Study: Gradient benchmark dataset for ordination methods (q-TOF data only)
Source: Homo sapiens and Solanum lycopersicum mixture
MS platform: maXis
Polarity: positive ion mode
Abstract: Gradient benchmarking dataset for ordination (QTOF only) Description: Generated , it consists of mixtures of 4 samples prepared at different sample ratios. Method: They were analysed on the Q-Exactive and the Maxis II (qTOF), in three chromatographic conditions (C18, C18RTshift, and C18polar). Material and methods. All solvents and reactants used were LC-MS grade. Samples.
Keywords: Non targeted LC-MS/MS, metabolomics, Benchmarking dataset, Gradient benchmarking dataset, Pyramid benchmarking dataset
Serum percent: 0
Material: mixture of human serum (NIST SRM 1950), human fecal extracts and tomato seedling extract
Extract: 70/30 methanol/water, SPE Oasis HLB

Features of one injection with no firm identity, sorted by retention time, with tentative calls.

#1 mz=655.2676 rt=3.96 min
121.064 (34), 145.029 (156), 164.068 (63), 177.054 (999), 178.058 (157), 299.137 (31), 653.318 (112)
Tentative composition C37H39N2O9+. A better scan would help confirm this. Confidence 0.62.
Fragment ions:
177.054 = C10H9O3+

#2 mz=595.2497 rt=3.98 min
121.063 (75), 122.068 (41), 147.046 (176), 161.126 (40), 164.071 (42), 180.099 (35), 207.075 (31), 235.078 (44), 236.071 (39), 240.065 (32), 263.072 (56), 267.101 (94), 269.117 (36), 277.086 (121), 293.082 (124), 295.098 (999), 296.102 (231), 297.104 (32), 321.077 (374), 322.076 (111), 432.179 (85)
Tentative composition C35H35N2O7+. A better scan would help confirm this. Confidence 0.77.
Ranked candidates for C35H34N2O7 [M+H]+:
COc1cc(C2Oc3ccc(C=CC(=O)NCCc4ccc(O)cc4)cc3C2C(=O)NCCc2ccc(O)cc2)ccc1O: 45%
COc1cc(C=CC(=O)NCCc2ccc(O)cc2)cc2c1OC(c1ccc(O)cc1)C2C(=O)NCCc1ccc(O)cc1 (in silico): 3%
none of these: 52%
Fragment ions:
164.071 = C9H10NO2+
267.101 = C17H15O3+
277.086 = C18H13O3+
293.082 = C18H13O4+
295.098 = C21H13NO+•
432.179 = C26H26NO5+ (loss of C9H9NO2)

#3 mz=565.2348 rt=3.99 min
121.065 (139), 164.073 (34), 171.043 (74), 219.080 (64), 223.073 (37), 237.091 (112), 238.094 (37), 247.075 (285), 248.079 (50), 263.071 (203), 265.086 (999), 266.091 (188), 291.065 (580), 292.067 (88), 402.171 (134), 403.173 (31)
Tentatively O=C(C=Cc1ccc2c(c1)C(C(=O)NCCc1ccc(O)cc1)C(c1ccc(O)cc1)O2)NCCc1ccc(O)cc1 or a related isomer (C34H32N2O6, [M+H]+). Likely class: 2-arylbenzofuran flavonoids. Confidence 0.53.
Ranked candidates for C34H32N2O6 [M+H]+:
O=C(C=Cc1ccc2c(c1)C(C(=O)NCCc1ccc(O)cc1)C(c1ccc(O)cc1)O2)NCCc1ccc(O)cc1: 45%
none of these: 55%
Fragment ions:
121.065 = C8H9O+
171.043 = C11H7O2+
219.080 = C16H11O+
237.091 = C16H13O2+
247.075 = C17H11O2+
263.071 = C17H11O3+
265.086 = C17H13O3+
291.065 = C18H11O4+

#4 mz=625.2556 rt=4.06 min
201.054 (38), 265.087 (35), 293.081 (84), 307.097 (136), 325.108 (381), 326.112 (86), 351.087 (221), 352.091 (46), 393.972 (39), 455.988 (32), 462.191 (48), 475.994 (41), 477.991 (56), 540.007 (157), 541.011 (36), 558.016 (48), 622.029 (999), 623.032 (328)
Ion formula C36H37N2O8+; adduct and structure open. Some main peaks are unassigned, so the spectrum may be mixed.

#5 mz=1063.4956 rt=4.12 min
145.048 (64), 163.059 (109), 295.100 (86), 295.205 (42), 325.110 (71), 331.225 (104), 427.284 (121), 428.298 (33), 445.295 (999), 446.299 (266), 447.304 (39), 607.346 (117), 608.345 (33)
Ion C50H79O24+, likely [M+H]+ of C50H78O24; structure open. Likely class: Steroids and steroid derivatives. Confidence 0.97.
Ranked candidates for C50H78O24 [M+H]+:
CC1CCC2(OC1)OC1CC3C4CCC5CC(OC6OC(CO)C(OC7OC(CO)C(O)C(OC8OCC(O)C(O)C8O)C7OC7OC(CO)C(O)C(O)C7O)C(O)C6O)C(O)CC5(C)C4=CC(=O)C3(C)C1C2C: 30%
none of these: 70%
Fragment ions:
145.048 = C6H9O4+
163.059 = C6H11O5+
295.100 = C11H19O9+
295.205 = C21H27O+
325.110 = C12H21O10+
331.225 = C21H31O3+
427.284 = C27H39O4+
445.295 = C27H41O5+
607.346 = C33H51O10+

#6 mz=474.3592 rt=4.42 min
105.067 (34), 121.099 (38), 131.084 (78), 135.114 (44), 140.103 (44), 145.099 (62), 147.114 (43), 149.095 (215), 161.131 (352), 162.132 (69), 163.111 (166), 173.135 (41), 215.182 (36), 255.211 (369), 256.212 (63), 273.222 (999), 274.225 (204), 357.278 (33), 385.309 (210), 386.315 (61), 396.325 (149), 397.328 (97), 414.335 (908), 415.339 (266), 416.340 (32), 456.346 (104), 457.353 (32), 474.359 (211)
Ion formula C29H48NO4+; adduct and structure open. Likely class: Steroids and steroid derivatives. Confidence 0.99.
Fragment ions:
131.084 = C10H11+
149.095 = C10H13O+
161.131 = C12H17+
163.111 = C11H15O+
255.211 = C19H27+
385.309 = C26H41O2+ (loss of C3H7NO2)
396.325 = C27H42NO+ (loss of C2H6O3)
397.328 = C24H45O4+ (loss of C5H3N)
414.335 = C27H44NO2+ (loss of C2H4O2)
456.346 = C29H46NO3+ (loss of H2O)
474.359 = C29H48NO4+ precursor

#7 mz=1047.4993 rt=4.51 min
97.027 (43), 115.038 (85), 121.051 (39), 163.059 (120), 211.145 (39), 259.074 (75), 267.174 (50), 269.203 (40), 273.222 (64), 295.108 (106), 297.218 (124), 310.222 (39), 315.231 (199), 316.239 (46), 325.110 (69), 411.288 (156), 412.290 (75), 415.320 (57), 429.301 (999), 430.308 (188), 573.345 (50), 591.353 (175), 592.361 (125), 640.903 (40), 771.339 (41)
Ion C50H79O23+, likely [M+H]+ of C50H78O23; structure open. Likely class: Steroids and steroid derivatives. Confidence 0.91.
Ranked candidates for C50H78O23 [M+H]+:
CC1CCC2(OC1)OC1CC3C4CCC5CC(OC6OC(CO)C(OC7OC(CO)C(O)C(OC8OCC(O)C(O)C8O)C7OC7OC(CO)C(O)C(O)C7O)C(O)C6O)CCC5(C)C4=CC(=O)C3(C)C1C2C: 30%
none of these: 70%
Fragment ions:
115.038 = C5H7O3+
163.059 = C6H11O5+
259.074 = C18H11O2+
267.174 = C19H23O+
315.231 = C21H31O2+
325.110 = C12H21O10+
411.288 = C27H39O3+
415.320 = C27H43O3+
429.301 = C27H41O4+
430.308 = C27H42O4+•
592.361 = C33H52O9+•
771.339 = C37H55O17+

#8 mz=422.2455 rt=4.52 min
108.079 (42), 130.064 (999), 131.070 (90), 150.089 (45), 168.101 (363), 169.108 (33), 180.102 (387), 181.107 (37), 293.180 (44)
Ion C25H32N3O3+, likely [M+H]+ of C25H31N3O3; structure open. Confidence 0.89.
Fragment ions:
130.064 = C9H8N+
168.101 = C9H14NO2+
180.102 = C10H14NO2+

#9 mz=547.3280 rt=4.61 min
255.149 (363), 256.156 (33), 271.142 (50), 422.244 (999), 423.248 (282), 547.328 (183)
Ion C32H43N4O4+, likely [M+H]+ of C32H42N4O4; structure open. Likely class: Tetrapyrroles and derivatives. Confidence 0.80.
Fragment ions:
255.149 = C16H19N2O+
271.142 = C16H19N2O2+
547.328 = C32H43N4O4+ precursor

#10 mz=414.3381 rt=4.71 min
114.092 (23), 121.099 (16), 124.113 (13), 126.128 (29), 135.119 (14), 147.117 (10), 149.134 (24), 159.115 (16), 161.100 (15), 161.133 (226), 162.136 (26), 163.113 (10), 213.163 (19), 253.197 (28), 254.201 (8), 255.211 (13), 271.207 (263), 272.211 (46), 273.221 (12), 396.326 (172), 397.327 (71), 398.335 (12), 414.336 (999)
Ion formula C27H44NO2+; adduct and structure open. A better scan would help confirm this.

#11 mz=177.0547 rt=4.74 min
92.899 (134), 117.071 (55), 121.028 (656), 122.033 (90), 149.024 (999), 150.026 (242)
[M+H-H2O]+ of C10H10O4; best candidate, uncertain: Monoethyl phthalate, CCOC(=O)c1ccccc1C(=O)O. Likely class: Benzene and substituted derivatives. Confidence 0.60.
Ranked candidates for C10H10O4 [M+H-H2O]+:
Monoethyl phthalate, CCOC(=O)c1ccccc1C(=O)O: 60%
none of these: 40%
Fragment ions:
121.028 = C7H5O2+ (loss of C3H4O)
149.024 = C8H5O3+ (loss of C2H4)

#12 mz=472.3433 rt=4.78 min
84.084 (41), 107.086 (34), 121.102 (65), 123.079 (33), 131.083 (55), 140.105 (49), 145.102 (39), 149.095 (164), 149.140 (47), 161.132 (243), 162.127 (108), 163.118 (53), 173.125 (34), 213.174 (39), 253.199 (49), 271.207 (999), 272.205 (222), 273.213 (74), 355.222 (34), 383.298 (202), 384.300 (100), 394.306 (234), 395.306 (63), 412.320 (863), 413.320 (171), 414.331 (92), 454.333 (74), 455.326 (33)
Precursor loses C2H4O2 to 412.320. By mass alone: 162.127 C11H16N+, 161.132 C12H17+.

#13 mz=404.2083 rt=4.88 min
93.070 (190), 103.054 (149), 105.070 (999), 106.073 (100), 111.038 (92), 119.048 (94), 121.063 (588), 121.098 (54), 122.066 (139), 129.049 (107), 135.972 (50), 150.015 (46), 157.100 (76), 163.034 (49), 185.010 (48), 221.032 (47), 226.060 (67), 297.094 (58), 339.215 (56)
Ion C23H26N5O2+, likely [M+H]+ of C23H25N5O2; structure open. A better scan would help confirm this. Confidence 0.74.
Ranked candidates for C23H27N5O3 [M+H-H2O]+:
Prazobind, COc1cc2nc(N3CCN(C(=O)C4=CC5C=CC4CC5)CC3)nc(N)c2cc1OC: 17%
none of these: 83%
Fragment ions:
93.070 = C7H9+
103.054 = C8H7+
105.070 = C8H9+
119.048 = C8H7O+
121.063 = C6H7N3+•
157.100 = C12H13+
226.060 = C12H8N3O2+ (loss of C11H18N2)

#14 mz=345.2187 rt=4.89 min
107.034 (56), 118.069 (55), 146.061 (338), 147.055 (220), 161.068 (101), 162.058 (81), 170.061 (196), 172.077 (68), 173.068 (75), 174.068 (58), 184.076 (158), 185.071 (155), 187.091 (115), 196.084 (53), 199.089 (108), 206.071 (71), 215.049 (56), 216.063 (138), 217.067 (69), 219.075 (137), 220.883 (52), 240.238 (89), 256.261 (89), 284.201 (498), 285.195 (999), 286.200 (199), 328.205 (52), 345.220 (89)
Ion C20H29N2O3+, likely [M+H]+ of C20H28N2O3; structure open. A better scan would help confirm this. Confidence 0.73.
Fragment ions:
146.061 = C9H8NO+ (loss of C11H21NO2)
147.055 = C8H7N2O+ (loss of C12H22O2)
184.076 = C12H10NO+ (loss of C8H19NO2)
185.071 = C11H9N2O+ (loss of C9H20O2)
219.075 = C11H11N2O3+ (loss of C9H18)
284.201 = C19H26NO+ (loss of CH3NO2)
285.195 = C18H25N2O+ (loss of C2H4O2)
345.220 = C20H29N2O3+ precursor

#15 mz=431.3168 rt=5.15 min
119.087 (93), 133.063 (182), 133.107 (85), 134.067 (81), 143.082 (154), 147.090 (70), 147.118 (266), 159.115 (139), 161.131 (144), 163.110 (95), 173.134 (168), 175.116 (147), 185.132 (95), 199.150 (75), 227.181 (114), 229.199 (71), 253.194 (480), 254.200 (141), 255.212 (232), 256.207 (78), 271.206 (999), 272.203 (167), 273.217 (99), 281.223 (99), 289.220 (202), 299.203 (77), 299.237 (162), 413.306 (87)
Ion formula C27H43O4+; adduct and structure open. A better scan would help confirm this.

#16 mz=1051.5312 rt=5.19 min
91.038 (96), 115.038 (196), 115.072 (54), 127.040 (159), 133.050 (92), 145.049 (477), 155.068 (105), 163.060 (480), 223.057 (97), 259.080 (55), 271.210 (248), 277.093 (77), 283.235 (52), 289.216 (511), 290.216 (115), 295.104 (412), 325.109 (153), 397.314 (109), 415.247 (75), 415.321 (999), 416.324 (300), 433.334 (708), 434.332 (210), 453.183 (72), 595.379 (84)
By mass alone: 115.038 C5H7O3+, 91.038 C3H7O3+.

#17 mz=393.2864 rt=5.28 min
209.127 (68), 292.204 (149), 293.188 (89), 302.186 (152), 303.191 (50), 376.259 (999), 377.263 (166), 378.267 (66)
Tentatively CC(C)(C)C(=O)Nc1cc(NC(=O)C(C)(C)C)cc(NC(=O)C(C)(C)C)c1 or a related isomer (C21H33N3O3, [M+NH4]+). Likely class: Benzene and substituted derivatives. Confidence 0.52.
Ranked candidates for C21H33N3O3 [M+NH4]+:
CC(C)(C)C(=O)Nc1cc(NC(=O)C(C)(C)C)cc(NC(=O)C(C)(C)C)c1: 39%
N-[3,5-bis(2-methylbutanoylamino)phenyl]-2-methylbutanamide, CCC(C)C(=O)Nc1cc(NC(=O)C(C)CC)cc(NC(=O)C(C)CC)c1: 5%
none of these: 56%
Fragment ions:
209.127 = C11H17N2O2+ (loss of C10H20N2O)
292.204 = C18H28O3+•
302.186 = C19H26O3+•
376.259 = C21H34N3O3+ (loss of NH3)

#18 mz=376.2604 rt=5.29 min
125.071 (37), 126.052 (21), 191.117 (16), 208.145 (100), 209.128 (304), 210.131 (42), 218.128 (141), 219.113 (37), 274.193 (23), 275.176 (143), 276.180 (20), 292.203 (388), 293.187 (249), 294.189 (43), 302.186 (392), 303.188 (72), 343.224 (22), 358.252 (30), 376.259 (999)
Tentatively CC(C)(C)C(=O)Nc1cc(NC(=O)C(C)(C)C)cc(NC(=O)C(C)(C)C)c1 or a related isomer (C21H33N3O3, [M+H]+). Likely class: Benzene and substituted derivatives. Confidence 0.52.
Ranked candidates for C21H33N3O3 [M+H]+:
CC(C)(C)C(=O)Nc1cc(NC(=O)C(C)(C)C)cc(NC(=O)C(C)(C)C)c1: 41%
none of these: 59%
Fragment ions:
125.071 = C6H9N2O+
191.117 = C11H15N2O+ (loss of C10H19NO2)
209.128 = C11H17N2O2+ (loss of C10H17NO)
218.128 = C12H16N3O+ (loss of C9H18O2)
219.113 = C12H15N2O2+ (loss of C9H19NO)
275.176 = C16H23N2O2+ (loss of C5H11NO)
302.186 = C17H24N3O2+ (loss of C4H10O)
376.259 = C21H34N3O3+ precursor

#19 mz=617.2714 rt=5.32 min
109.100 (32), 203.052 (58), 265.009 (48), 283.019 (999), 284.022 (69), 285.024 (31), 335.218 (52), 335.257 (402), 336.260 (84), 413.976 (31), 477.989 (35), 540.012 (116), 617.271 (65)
Ion C27H47NaO12P+, likely [M+Na]+ of C27H47O12P; structure open. Likely class: Glycerophospholipids. A better scan would help confirm this. Confidence 0.91.
Fragment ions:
203.052 = C6H12NaO6+
335.218 = C18H32NaO4+
335.257 = C21H35O3+
617.271 = C27H47NaO12P+ precursor
